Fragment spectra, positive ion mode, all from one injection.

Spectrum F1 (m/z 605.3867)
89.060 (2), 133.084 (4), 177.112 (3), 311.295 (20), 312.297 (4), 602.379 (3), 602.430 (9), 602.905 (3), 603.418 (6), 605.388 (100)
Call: Small ions: 89.060 C4H9O2+. RT = 7.7 min

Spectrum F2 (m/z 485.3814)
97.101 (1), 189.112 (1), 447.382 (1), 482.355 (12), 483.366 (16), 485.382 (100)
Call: Ion formula probably C26H54NaO6+. This scan alone may not settle the call. RT = 7.7 min

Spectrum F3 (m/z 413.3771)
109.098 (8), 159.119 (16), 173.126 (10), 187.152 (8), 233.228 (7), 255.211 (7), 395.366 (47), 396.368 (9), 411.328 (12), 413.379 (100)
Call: Composition C29H49O+; not identified further. RT = 7.7 min

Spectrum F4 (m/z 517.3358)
89.060 (5, C4H9O2+), 133.085 (5, C6H13O3+), 177.114 (2), 311.295 (26, C20H39O2+), 312.301 (5), 514.384 (3), 515.321 (2), 515.390 (3), 515.819 (3), 517.336 (100, C27H49O9+ precursor)
Call: Ion formula probably C27H49O9+. This scan alone may not settle the call. Confidence 0.81. RT = 7.8 min

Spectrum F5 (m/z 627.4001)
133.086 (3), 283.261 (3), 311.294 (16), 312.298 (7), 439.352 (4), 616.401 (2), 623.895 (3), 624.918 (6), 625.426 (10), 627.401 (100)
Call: Small ions: 133.086 C6H13O3+. RT = 7.7 min

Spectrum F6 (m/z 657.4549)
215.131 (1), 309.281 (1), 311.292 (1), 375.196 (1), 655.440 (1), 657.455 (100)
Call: Ion formula probably C34H66NaO10+. This scan alone may not settle the call. RT = 7.5 min

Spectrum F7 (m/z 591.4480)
89.059 (7), 133.086 (4), 177.113 (7), 309.279 (100, C20H37O2+), 310.282 (21), 311.294 (16, C20H39O2+), 312.294 (4), 588.024 (7), 588.443 (7), 591.448 (8, C32H63O9+ precursor)
Call: C32H63O9+; most likely C32H62O9 as [M+H]+. No structure assigned. Confidence 0.82. RT = 7.5 min.
Chance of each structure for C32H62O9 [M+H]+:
CCCCCCCCC=CCCCCCCCC(=O)OCCOCCOCCOCCOCCOCCOCCO (in silico) (0.18)
something else (0.82)

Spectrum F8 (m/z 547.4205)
89.059 (4), 133.086 (6), 309.279 (100, C20H37O2+), 310.282 (23), 311.293 (11, C20H39O2+), 547.418 (4, C30H59O8+ precursor)
Call: [M+H]+ of C30H58O8; a weak lead is CCCCCCCCC=CCCCCCCCC(=O)OCCOCCOCCOCCOCCOCCO or something close to it. Likely class: Fatty Acyls. Confidence 0.54. RT = 7.5 min.
Chance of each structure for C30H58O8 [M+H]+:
CCCCCCCCC=CCCCCCCCC(=O)OCCOCCOCCOCCOCCOCCO (0.54)
something else (0.46)

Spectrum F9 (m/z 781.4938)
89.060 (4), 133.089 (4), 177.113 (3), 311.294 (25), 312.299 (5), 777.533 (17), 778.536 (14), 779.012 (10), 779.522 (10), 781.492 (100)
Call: Small ions: 89.060 C4H9O2+. RT = 7.6 min

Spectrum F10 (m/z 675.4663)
283.262 (1, C18H35O2+), 419.226 (1, C18H36NaO9+), 673.449 (1), 675.466 (100, C34H68NaO11+ precursor)
Call: Ion formula probably C34H68NaO11+. Confidence 0.53. RT = 7.4 min

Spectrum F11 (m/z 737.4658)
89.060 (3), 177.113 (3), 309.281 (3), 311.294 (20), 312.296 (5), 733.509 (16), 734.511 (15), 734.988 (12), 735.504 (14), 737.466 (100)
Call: Small ions: 89.060 C4H9O2+. RT = 7.6 min

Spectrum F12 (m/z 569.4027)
89.060 (1), 133.086 (1), 177.112 (1), 311.294 (2, C20H39O2+), 312.298 (1), 567.385 (1), 569.403 (100, C30H58NaO8+ precursor)
Call: Ion formula probably C30H58NaO8+. This scan alone may not settle the call. Confidence 0.82. RT = 7.5 min.
Chance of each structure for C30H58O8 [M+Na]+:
CCCCCCCCC=CCCCCCCCC(=O)OCCOCCOCCOCCOCCOCCO (0.26)
something else (0.74)

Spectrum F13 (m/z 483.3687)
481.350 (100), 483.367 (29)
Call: Ion formula probably C28H51O6+. This scan alone may not settle the call. RT = 7.6 min

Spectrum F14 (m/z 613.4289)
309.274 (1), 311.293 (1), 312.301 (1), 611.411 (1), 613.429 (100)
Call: Ion formula probably C32H62NaO9+. This scan alone may not settle the call. RT = 7.5 min

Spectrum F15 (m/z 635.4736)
89.059 (8), 133.087 (6), 177.112 (4), 309.279 (100, C20H37O2+), 310.283 (20), 311.292 (11), 632.471 (9), 633.445 (6), 635.478 (10, C34H67O10+ precursor)
Call: [M+H]+ of C34H66O10; a weak lead is CCCCCCCCC=CCCCCCCCC(=O)OCCOCCOCCOCCOCCOCCOCCOCCO or something close to it. Likely class: Fatty Acyls. This scan alone may not settle the call. Confidence 0.60. RT = 7.5 min.
Chance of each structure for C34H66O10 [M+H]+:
CCCCCCCCC=CCCCCCCCC(=O)OCCOCCOCCOCCOCCOCCOCCOCCO (0.60)
something else (0.40)
